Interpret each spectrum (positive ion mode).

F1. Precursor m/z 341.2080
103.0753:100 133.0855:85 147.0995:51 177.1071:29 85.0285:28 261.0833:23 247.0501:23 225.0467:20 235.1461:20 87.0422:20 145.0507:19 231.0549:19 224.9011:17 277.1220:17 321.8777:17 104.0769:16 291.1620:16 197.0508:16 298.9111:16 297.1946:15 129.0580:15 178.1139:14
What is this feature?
Low-mass fragments fit 87.0422 C4H7O2+. Formula: undetermined. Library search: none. Eluted at 2.6 min.

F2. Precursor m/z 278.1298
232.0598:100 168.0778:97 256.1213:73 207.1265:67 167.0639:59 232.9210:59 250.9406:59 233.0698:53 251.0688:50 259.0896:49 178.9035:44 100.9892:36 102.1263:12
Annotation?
Losses from the precursor: C2H7N to 233.0698. Formula: undetermined. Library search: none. Eluted at 3.1 min.

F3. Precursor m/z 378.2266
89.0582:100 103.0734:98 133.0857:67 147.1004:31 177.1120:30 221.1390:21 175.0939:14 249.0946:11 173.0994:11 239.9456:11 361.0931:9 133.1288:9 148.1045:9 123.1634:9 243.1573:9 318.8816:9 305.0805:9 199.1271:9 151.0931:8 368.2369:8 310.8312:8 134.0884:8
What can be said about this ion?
Low-mass fragments fit 89.0582 C4H9O2+. Formula: undetermined. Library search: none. Eluted at 3.4 min.

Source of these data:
Sample origin: Homo sapiens
Acquired on: maXis
Clinical group: healthy
Extract: ethanol-water 1:1
Material: facial skin swab
Method: C18 reverse phase, ESI positive, maXis
Dataset: Shiseido skin samples
